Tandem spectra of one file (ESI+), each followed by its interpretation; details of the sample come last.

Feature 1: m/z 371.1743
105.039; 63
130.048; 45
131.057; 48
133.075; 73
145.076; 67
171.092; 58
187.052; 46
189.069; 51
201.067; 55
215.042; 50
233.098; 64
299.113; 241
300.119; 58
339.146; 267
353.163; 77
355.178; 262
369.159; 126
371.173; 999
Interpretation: Neutral losses: H2O to 353.163, CH4O to 339.146. Small ions: 171.092 C11H11N2+. Retention 168 s.

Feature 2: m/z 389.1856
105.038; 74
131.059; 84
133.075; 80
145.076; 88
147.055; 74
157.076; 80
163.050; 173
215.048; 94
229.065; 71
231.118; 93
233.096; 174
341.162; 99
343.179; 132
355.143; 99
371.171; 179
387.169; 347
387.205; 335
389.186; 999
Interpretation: Neutral losses: CH2O2 to 343.179. Retention 187 s.

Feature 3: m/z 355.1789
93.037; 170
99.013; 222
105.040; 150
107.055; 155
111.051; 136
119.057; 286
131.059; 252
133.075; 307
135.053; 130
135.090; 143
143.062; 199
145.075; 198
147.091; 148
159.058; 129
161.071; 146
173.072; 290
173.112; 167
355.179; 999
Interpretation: No confident match or formula. Retention 176 s.

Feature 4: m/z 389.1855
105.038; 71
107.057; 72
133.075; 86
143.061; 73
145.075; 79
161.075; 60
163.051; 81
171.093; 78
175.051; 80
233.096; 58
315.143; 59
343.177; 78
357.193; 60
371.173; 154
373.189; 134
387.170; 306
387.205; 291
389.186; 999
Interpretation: Neutral losses: H2O to 371.173. Small ions: 143.061 C9H7N2+. Retention 192 s.

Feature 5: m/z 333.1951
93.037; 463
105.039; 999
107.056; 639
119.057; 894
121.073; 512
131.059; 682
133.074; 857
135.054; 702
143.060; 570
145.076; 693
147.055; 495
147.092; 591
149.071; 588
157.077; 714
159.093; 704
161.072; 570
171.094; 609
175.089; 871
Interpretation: Small ions: 143.060 C9H7N2+. Retention 192 s.

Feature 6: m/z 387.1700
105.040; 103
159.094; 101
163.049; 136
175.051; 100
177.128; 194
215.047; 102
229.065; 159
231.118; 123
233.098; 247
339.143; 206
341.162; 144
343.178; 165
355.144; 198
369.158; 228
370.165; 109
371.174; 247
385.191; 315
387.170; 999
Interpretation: Neutral losses: H2O to 369.158, CH4O to 355.144. Retention 185 s.

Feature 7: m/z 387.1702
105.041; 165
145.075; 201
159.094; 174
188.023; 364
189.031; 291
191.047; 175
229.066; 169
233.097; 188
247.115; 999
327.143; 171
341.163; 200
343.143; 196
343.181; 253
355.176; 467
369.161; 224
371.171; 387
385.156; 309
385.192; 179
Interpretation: Neutral losses: CH2O2 to 341.163. Retention 175 s.

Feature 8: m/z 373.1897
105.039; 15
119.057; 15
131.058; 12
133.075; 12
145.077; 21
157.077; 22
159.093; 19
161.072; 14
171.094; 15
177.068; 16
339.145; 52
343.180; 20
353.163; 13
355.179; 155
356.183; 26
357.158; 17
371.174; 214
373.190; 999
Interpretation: Neutral losses: H2O to 355.179. Retention 195 s.

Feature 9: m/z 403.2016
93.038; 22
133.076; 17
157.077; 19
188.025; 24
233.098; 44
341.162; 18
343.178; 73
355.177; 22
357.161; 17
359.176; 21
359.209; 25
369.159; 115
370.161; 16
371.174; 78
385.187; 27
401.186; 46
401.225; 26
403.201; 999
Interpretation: Neutral losses: CH4O to 371.174. Retention 196 s.

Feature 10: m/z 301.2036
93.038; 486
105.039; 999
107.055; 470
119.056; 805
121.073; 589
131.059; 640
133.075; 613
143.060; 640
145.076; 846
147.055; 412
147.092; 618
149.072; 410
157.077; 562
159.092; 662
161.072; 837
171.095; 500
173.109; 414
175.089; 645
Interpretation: Unknown. Retention 182 s.

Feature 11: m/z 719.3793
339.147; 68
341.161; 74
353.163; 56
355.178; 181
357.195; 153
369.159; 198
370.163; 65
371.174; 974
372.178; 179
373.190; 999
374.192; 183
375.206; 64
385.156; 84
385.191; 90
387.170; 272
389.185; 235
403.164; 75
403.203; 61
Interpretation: Ranked ion formulas (unconfirmed): C34H59N2O12S+ (100% of fragment height). Retention 169 s.

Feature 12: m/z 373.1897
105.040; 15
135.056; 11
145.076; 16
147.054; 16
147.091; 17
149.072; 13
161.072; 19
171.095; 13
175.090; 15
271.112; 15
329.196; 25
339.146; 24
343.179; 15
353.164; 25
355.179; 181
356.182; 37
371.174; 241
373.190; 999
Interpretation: Ranked ion formulas (unconfirmed): C17H30N2O5P+ (70% of fragment height). Neutral losses: H2O to 355.179. Retention 195 s.

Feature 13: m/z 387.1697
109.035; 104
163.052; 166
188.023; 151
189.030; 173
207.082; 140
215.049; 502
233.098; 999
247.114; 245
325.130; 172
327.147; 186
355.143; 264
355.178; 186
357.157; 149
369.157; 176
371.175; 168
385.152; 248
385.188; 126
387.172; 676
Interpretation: Likely metal adduct ion. Retention 177 s.

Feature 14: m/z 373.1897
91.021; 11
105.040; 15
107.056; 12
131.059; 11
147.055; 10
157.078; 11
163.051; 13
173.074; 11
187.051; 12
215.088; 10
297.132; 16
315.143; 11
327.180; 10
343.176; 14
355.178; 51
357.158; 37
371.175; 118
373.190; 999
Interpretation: Neutral losses: H2O to 355.178. Retention 178 s.

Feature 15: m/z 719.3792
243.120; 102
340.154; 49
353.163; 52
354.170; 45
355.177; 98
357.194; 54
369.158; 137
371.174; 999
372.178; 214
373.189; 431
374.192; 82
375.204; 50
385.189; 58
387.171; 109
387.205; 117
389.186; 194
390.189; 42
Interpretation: Ranked ion formulas (unconfirmed): C34H59N2O12S+ (97% of fragment height). Retention 189 s.

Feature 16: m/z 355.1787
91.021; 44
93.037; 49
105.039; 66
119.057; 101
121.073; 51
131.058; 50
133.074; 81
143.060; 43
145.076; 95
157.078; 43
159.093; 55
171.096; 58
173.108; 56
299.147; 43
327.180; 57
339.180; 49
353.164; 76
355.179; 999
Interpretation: Small ions: 143.060 C9H7N2+. Retention 196 s.

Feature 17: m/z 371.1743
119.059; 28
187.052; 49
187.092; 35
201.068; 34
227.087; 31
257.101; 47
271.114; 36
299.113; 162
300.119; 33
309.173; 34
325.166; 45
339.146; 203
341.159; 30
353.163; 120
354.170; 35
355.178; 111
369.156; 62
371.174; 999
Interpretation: Neutral losses: H2O to 353.163, CH4O to 339.146. Retention 167 s.

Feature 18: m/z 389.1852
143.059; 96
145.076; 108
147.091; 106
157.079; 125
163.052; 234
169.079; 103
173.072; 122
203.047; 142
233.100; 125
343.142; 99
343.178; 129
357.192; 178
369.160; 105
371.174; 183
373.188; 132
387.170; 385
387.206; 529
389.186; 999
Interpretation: Neutral losses: H2O to 371.174, C2H6O to 343.142. Retention 188 s.

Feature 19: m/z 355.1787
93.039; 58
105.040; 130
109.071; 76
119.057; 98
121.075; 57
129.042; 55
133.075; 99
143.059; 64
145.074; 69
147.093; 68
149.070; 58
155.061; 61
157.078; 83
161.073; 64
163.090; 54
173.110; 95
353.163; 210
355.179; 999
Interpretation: Small ions: 155.061 C10H7N2+. Retention 180 s.

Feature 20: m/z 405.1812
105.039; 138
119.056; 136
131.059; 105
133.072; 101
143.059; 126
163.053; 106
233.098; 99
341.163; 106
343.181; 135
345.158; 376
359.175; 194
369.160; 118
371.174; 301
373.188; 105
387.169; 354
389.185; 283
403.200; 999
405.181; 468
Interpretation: Neutral losses: 2 H2O to 369.160, CH2O2 to 359.175. Retention 171 s.

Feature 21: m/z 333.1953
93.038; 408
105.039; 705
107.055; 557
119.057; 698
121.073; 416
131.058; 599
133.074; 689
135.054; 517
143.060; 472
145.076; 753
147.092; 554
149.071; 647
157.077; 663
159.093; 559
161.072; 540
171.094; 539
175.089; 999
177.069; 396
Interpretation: Small ions: 143.060 C9H7N2+. Retention 194 s.

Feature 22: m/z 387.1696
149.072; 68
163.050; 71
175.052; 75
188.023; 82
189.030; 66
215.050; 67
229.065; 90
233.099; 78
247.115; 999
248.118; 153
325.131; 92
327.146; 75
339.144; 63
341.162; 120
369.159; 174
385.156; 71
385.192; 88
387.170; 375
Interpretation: Neutral losses: H2O to 369.159, CH2O2 to 341.162. Retention 174 s.

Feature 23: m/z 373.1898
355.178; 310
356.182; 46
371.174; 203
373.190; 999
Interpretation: Ranked ion formulas (unconfirmed): C18H30ClN2O4+ (65% of fragment height). Neutral losses: H2O to 355.178. Retention 184 s.

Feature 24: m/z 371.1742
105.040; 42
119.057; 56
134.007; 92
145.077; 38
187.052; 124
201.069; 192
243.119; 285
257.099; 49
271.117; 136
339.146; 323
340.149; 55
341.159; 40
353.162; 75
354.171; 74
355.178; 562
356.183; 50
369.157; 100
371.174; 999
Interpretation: Neutral losses: H2O to 353.162, CH4O to 339.146. Retention 189 s.

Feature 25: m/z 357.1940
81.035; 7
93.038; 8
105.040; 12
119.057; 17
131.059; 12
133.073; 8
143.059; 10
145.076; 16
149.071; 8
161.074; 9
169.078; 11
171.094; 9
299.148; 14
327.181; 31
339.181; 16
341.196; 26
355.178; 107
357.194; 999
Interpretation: Ranked ion formulas (unconfirmed): C17H30N2O4P+ (31% of fragment height). The first would be C17H29N2O4P as [M+H]+. Retention 197 s.

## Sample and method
Sample origin: Sarcophyton glaucum
Mass spectrometer: maXis
Preparation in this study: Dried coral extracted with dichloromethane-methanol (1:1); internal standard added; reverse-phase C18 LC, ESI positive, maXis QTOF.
Latitude and longitude as deposited: 7.54 N, 134.47 E
Genotype: clade D
Material: soft coral tissue, dried
Method: C18 reverse phase, ESI positive, maXis
Extract: dichloromethane-methanol (1:1)
Data set: Sarcophyton coral samples from Palau
